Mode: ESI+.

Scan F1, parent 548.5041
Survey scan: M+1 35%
57.071:0.07 <C4H9+>
71.086:0.06 <C5H11+>
85.102:0.05 <C6H13+>
107.050:0.87 <C7H7O+>
149.060:1.00 <C9H9O2+>
163.112:0.10 <C11H15O+>
167.071:0.26 <C9H11O3+>
205.123:0.05 <C13H17O2+>
218.920:0.04
227.128:0.09
Assignment: [M+NH4]+ of C35H62O3; probably Irganox 1076, CCCCCCCCCCCCCCCCCCOC(=O)CCc1cc(C(C)(C)C)c(O)c(C(C)(C)C)c1 or a near isomer. Likely class: Fatty Acyls. RT = 905 s CE 27.5.
Chance of each structure for C35H62O3 [M+NH4]+: Irganox 1076, CCCCCCCCCCCCCCCCCCOC(=O)CCc1cc(C(C)(C)C)c(O)c(C(C)(C)C)c1 (0.83) | not listed (0.17)

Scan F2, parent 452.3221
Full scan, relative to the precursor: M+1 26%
89.060:1.00 <C4H9O2+>
97.007:0.27
133.086:0.53 <C6H13O3+>
145.123:0.66 <C8H17O2+ (piece *CCOCCOCCCC)>
155.070:0.57 <C8H11O3+>
157.086:0.16 <C8H13O3+>
163.133:0.88 <C8H19O3+ (piece *OCCOCCOCCCC)>
217.107:0.28 <C10H17O5+>
239.149:0.22 <C10H23O6+>
317.197:0.27
Assignment: [M+NH4]+ of C22H42O8, probably Bis[2-(2-butoxyethoxy)ethyl] hexandioate, CCCCOCCOCCOC(=O)CCCCC(=O)OCCOCCOCCCC. RT = 905 s CE 27.5.
Chance of each structure for C22H42O8 [M+NH4]+: Bis[2-(2-butoxyethoxy)ethyl] hexandioate, CCCCOCCOCCOC(=O)CCCCC(=O)OCCOCCOCCCC (0.71) | not listed (0.29)

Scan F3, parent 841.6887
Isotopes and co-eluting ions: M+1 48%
81.071:0.03 <C6H9+>
97.008:0.06
293.209:0.09 <C16H30NaO3+>
295.226:0.04 <C16H32NaO3+>
311.259:0.03 <C19H35O3+>
321.241:0.03 <C18H34NaO3+>
569.456:0.03 <C35H62NaO4+>
585.450:0.17 <C35H62NaO5+>
587.466:0.21 <C35H64NaO5+>
841.690:1.00 <precursor>
Assignment: Tentative composition C51H94NaO7+. RT = 906 s CE 27.5.

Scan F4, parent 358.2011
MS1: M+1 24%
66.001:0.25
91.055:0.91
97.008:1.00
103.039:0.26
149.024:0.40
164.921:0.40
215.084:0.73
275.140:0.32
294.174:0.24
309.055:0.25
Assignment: Tentative composition C21H28NO4+. A better scan would help confirm this. Some main peaks are unassigned, so the spectrum may be mixed. RT = 906 s CE 27.5.

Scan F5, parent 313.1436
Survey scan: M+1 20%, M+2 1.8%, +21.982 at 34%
57.071:0.05 <C4H9+>
59.050:0.03
66.027:0.05
91.055:1.00 <C7H7+>
149.024:0.33 <C8H5O3+>
159.021:0.12
191.071:0.04
209.081:0.08 <C11H13O4+>
215.084:0.12
275.141:0.05
Assignment: [M+H]+ of C19H20O4; probably Benzyl butyl phthalate, CCCCOC(=O)c1ccccc1C(=O)OCc1ccccc1 or a near isomer. Likely class: Benzene and substituted derivatives. RT = 907 s CE 27.5.
Chance of each structure for C19H20O4 [M+H]+: Benzyl butyl phthalate, CCCCOC(=O)c1ccccc1C(=O)OCc1ccccc1 (0.83) | not listed (0.17)

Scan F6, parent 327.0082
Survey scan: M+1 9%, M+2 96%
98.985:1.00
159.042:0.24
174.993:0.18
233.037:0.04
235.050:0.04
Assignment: Tentative composition C9H19Cl3O4P+. RT = 908 s CE 27.5.

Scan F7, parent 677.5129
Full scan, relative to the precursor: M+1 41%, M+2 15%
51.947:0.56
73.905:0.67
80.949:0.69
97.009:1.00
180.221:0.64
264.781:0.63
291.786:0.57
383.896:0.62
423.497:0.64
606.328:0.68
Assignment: Ion formula C39H74KO6+; adduct and structure open. This ion alone may not settle the call. Some main peaks are unassigned, so the spectrum may be mixed. RT = 908 s CE 27.5.

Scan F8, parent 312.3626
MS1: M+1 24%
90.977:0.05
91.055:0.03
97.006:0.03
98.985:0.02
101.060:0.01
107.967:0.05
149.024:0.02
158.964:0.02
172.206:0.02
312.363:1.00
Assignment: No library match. No confident formula. Small ions: 172.206 C11H26N+, 101.060 C5H9O2+, 91.055 C7H7+. RT = 908 s CE 27.5.

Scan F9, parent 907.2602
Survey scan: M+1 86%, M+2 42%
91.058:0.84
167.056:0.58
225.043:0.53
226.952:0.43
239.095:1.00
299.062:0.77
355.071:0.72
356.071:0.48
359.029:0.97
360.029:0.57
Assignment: Likely siloxane background ion. RT = 909 s CE 27.5.

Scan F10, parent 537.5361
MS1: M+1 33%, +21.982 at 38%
167.056:0.04
281.295:0.28 <C18H37N2+>
282.280:1.00 <C18H36NO+>
299.062:0.05
299.306:0.33 <C18H39N2O+>
300.062:0.03
Assignment: [M+H]+ of C34H68N2O2; probably N-[2-(hexadecanoylamino)ethyl]hexadecanamide, CCCCCCCCCCCCCCCC(=O)NCCNC(=O)CCCCCCCCCCCCCCC or a near isomer. Likely class: Fatty Acyls. RT = 910 s CE 27.5.
Chance of each structure for C34H68N2O2 [M+H]+: N-[2-(hexadecanoylamino)ethyl]hexadecanamide, CCCCCCCCCCCCCCCC(=O)NCCNC(=O)CCCCCCCCCCCCCCC (0.73) | 2-hexyl-N-[2-(2-hexyldecanoylamino)ethyl]decanamide, CCCCCCCCC(CCCCCC)C(=O)NCCNC(=O)C(CCCCCC)CCCCCCCC (0.04) | not listed (0.23)

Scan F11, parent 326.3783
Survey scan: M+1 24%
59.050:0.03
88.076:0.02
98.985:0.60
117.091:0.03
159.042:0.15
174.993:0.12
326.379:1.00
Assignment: Tentative composition C22H48N+. RT = 911 s CE 27.5.

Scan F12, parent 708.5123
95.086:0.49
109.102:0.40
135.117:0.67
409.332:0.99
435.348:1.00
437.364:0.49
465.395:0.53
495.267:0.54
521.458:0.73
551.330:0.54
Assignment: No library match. Ranked ion formulas (unconfirmed): C44H71NO4P+, score 0.24. Small ions: 135.117 C10H15+, 109.102 C8H13+, 95.086 C7H11+. The spectrum may be mixed. RT = 912 s CE 27.5.

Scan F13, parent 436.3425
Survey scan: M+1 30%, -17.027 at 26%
57.071:0.16 <C4H9+>
71.086:0.34 <C5H11+>
96.922:0.18
97.006:0.15
97.009:0.10
149.024:1.00 <C8H5O3+>
164.921:0.09
167.034:0.28 <C8H7O4+>
209.081:0.24 <C11H13O4+>
232.908:0.29
Assignment: [M+NH4]+ of C26H42O4; a weak lead is Diisononyl phthalate, CC(C)CCCCCCOC(=O)c1ccccc1C(=O)OCCCCCCC(C)C or something close to it. RT = 913 s CE 27.5.
Chance of each structure for C26H42O4 [M+NH4]+: Diisononyl phthalate, CC(C)CCCCCCOC(=O)c1ccccc1C(=O)OCCCCCCC(C)C (0.26) | 3-O-pentadecyl 1-O-propyl benzene-1,3-dicarboxylate, CCCCCCCCCCCCCCCOC(=O)c1cccc(C(=O)OCCC)c1 (0.03) | Dinonyl phthalate, CCCCCCCCCOC(=O)c1ccccc1C(=O)OCCCCCCCCC (0.03) | Octyl decyl phthalate, CCCCCCCCCCOC(=O)c1ccccc1C(=O)OCCCCCCCC (0.03) | not listed (0.65)

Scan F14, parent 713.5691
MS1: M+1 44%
135.117:0.07 <C10H15+>
409.333:0.09 <C25H45O4+>
431.314:0.07 <C25H44NaO4+>
435.348:0.12 <C27H47O4+>
457.330:0.12 <C27H46NaO4+>
459.346:0.05 <C27H48NaO4+>
465.396:0.06 <C29H53O4+>
521.458:0.07
543.440:0.08 <C33H60NaO4+>
713.570:1.00 <precursor>
Assignment: Tentative composition C43H78NaO6+. RT = 913 s CE 27.5.

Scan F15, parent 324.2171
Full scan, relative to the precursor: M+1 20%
57.071:0.30 <C4H9+>
59.050:0.23 <C3H7O+>
89.060:0.49
97.008:0.28
101.060:0.32 <C5H9O2+>
101.097:0.32 <C6H13O+>
115.076:0.23 <C6H11O2+>
133.086:0.15
145.123:0.32 <C8H17O2+>
149.024:1.00 <C8H5O3+>
Assignment: [M+NH4]+ of C18H26O4; a weak lead is Dipentyl phthalate, CCCCCOC(=O)c1ccccc1C(=O)OCCCCC or something close to it. RT = 913 s CE 27.5.

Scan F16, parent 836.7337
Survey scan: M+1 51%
81.071:0.42 <C6H9+>
83.086:0.30 <C6H11+>
95.086:0.47 <C7H11+>
97.102:0.29 <C7H13+>
109.102:0.30 <C8H13+>
135.117:0.26 <C10H15+>
547.474:0.58 <C35H63O4+>
549.489:1.00 <C35H65O4+>
563.468:0.49 <C35H63O5+>
565.483:0.28 <C35H65O5+>
Assignment: Tentative composition C51H98NO7+. RT = 914 s CE 27.5.

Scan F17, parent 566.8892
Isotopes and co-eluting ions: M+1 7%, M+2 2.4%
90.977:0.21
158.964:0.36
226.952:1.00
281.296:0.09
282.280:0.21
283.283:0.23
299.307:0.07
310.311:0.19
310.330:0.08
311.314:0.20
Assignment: Probably not a sample metabolite as such: salt cluster ion, C8O8F12Na5+. RT = 914 s CE 27.5.

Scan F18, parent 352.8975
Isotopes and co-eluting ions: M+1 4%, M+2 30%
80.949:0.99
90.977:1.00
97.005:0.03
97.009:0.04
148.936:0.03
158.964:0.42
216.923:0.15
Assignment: Likely inorganic or metal-containing ion. RT = 916 s CE 27.5.

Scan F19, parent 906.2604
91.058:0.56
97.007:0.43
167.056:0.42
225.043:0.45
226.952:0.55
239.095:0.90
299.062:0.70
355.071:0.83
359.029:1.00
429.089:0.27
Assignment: Likely siloxane background ion. RT = 920 s CE 27.5.

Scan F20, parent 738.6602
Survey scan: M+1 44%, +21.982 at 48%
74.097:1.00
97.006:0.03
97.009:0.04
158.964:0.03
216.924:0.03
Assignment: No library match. Ranked ion formulas (unconfirmed): C45H88NO6+, score 0.42. Small ions: 74.097 C4H12N+. RT = 920 s CE 27.5.

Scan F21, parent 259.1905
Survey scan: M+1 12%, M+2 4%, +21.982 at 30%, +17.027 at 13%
57.071:0.10 <C4H9+>
101.060:0.43 <C5H9O2+>
111.045:0.47 <C6H7O2+>
129.019:0.42
129.055:1.00 <C6H9O3+>
147.065:0.37 <C6H11O4+>
167.073:0.10
171.102:0.12 <C9H15O3+ (loss of C5H12O)>
189.113:0.09 <C9H17O4+ (loss of C5H10)>
245.175:0.09 <C13H25O4+ (loss of CH2)>
Assignment: Ion C14H27O4+, likely [M+H]+ of C14H26O4; structure open. Likely class: Fatty Acyls. RT = 920 s CE 27.5.
Chance of each structure for C14H26O4 [M+H]+: Diisobutyl adipate, CC(C)COC(=O)CCCCC(=O)OCC(C)C (0.30) | dibutyladipate, CCCCOC(=O)CCCCC(=O)OCCCC (0.21) | not listed (0.49)

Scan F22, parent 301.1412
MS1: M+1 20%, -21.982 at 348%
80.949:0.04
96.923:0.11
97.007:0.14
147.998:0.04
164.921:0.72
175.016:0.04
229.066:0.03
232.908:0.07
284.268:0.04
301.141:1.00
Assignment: Ion formula C16H22NaO4+; adduct and structure open. This ion alone may not settle the call. RT = 920 s CE 27.5.

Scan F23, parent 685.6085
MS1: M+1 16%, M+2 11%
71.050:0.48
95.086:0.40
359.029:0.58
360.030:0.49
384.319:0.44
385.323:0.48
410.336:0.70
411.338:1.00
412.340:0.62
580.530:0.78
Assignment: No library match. No confident formula. Small ions: 95.086 C7H11+, 71.050 C4H7O+. RT = 921 s CE 27.5.

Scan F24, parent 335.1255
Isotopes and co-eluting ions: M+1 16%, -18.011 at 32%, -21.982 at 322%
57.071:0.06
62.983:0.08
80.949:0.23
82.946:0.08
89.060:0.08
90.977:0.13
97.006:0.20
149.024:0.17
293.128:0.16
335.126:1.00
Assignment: Ion formula C19H20NaO4+; adduct and structure open. This ion alone may not settle the call. RT = 922 s CE 27.5.

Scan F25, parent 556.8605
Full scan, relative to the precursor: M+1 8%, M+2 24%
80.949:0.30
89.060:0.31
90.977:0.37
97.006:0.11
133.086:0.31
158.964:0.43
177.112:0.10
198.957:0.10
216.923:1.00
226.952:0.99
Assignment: Likely inorganic or metal-containing ion. RT = 922 s CE 27.5.

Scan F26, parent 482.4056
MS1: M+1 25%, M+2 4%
57.071:0.07 <C4H9+>
65.963:0.40
89.060:1.00
90.977:0.07
97.006:0.11
107.071:0.09 <C4H11O3+>
133.086:0.94
149.118:0.12 <C7H17O3+>
177.112:0.30
283.176:0.27 <C12H27O7+>
Assignment: Ion C25H56NO7+, likely [M+NH4]+ of C25H52O7; structure open. Likely class: Organooxygen compounds. RT = 922 s CE 27.5.
Chance of each structure for C25H52O7 [M+NH4]+: CCCCCCCCCCCCCOCCOCCOCCOCCOCCOCCO (0.27) | CCCCCCCCCCCC(C)OCCOCCOCCOCCOCCOCCO (in silico) (0.08) | not listed (0.65)

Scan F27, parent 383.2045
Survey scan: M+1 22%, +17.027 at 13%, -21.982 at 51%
57.071:0.13 <C4H9+ (piece *CCCC)>
71.050:0.20 <C4H7O+>
71.086:0.16 <C5H11+>
81.071:0.07 <C6H9+>
83.086:0.08 <C6H11+>
89.060:0.11 <C4H9O2+>
95.086:0.12 <C7H11+>
109.102:0.07 <C8H13+>
327.142:0.09 <C14H24NaO7+ (loss of C4H8)>
383.205:1.00 <precursor>
Assignment: [M+Na]+ of C18H32O7, probably Tributyl citrate, CCCCOC(=O)CC(O)(CC(=O)OCCCC)C(=O)OCCCC. Likely class: Carboxylic acids and derivatives. A better scan would help confirm this. RT = 922 s CE 27.5.
Chance of each structure for C18H32O7 [M+Na]+: Tributyl citrate, CCCCOC(=O)CC(O)(CC(=O)OCCCC)C(=O)OCCCC (0.81) | tris(2-methylpropyl) 2-hydroxypropane-1,2,3-tricarboxylate, CC(C)COC(=O)CC(O)(CC(=O)OCC(C)C)C(=O)OCC(C)C (0.04) | not listed (0.15)

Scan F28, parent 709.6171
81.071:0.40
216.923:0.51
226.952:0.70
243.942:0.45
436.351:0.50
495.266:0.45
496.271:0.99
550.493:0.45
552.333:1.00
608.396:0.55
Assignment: Tentative composition C43H82NO6+. The selected precursor is its M+1 isotope peak. RT = 925 s CE 27.5.

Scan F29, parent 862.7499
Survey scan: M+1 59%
81.071:0.31 <C6H9+>
83.086:0.19 <C6H11+>
95.086:0.26 <C7H11+>
109.102:0.20 <C8H13+>
121.102:0.20 <C9H13+>
135.117:0.19 <C10H15+>
279.232:0.22 <C18H31O2+>
549.489:1.00 <C35H65O4+>
589.483:0.44 <C37H65O5+>
591.499:0.34 <C37H67O5+>
Assignment: Tentative composition C53H100NO7+. RT = 927 s CE 27.5.

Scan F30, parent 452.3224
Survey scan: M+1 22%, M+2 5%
89.060:0.91 <C4H9O2+>
97.006:0.15
133.086:0.43 <C6H13O3+>
145.123:0.65 <C8H17O2+ (piece *CCOCCOCCCC)>
155.071:0.55 <C8H11O3+>
163.133:1.00 <C8H19O3+ (piece *OCCOCCOCCCC)>
217.107:0.26 <C10H17O5+>
239.149:0.32 <C10H23O6+>
255.160:0.20
317.197:0.27
Assignment: [M+NH4]+ of C22H42O8, probably Bis[2-(2-butoxyethoxy)ethyl] hexandioate, CCCCOCCOCCOC(=O)CCCCC(=O)OCCOCCOCCCC. RT = 927 s CE 27.5.
Chance of each structure for C22H42O8 [M+NH4]+: Bis[2-(2-butoxyethoxy)ethyl] hexandioate, CCCCOCCOCCOC(=O)CCCCC(=O)OCCOCCOCCCC (0.71) | not listed (0.29)

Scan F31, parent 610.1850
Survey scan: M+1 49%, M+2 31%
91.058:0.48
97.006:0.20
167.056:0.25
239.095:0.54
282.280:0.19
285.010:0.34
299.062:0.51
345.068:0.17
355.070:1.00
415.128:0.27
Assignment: Likely siloxane background ion. RT = 928 s CE 27.5.

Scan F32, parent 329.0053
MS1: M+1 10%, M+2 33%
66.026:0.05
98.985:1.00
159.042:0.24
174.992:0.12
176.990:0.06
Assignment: Tentative composition C9H19Cl3O4P+. The selected precursor is its M+2 isotope peak. RT = 929 s CE 27.5.

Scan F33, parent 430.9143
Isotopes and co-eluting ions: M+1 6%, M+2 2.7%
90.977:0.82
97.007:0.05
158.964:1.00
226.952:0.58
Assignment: Probably not a sample metabolite as such: salt cluster ion, C6H6O12Na7+. RT = 929 s CE 27.5.

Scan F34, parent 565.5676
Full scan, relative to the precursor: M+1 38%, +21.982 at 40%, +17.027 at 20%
97.007:0.03
105.070:0.04 <C8H9+>
281.296:0.29 <C18H37N2+>
282.280:1.00 <C18H36NO+>
299.306:0.26 <C18H39N2O+>
309.327:0.29 <C20H41N2+>
310.311:0.96 <C20H40NO+>
327.338:0.28 <C20H43N2O+>
Assignment: [M+H]+ of C36H72N2O2; probably N-[2-(hexadecanoylamino)ethyl]octadecanamide, CCCCCCCCCCCCCCCCCC(=O)NCCNC(=O)CCCCCCCCCCCCCCC or a near isomer. Likely class: Fatty Acyls. RT = 930 s CE 27.5.
Chance of each structure for C36H72N2O2 [M+H]+: N-[2-(hexadecanoylamino)ethyl]octadecanamide, CCCCCCCCCCCCCCCCCC(=O)NCCNC(=O)CCCCCCCCCCCCCCC (0.73) | not listed (0.27)

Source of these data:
Organism or sample type: Homo sapiens
Instrument: Thermo Q Exactive Orbitrap
Material: Adipocyte spheroids
Method: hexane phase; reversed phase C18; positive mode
Time: day 19
Extract: hexane phase
Strain: TERT-hWA
Treatment: adipogenic differentiation cocktail
Data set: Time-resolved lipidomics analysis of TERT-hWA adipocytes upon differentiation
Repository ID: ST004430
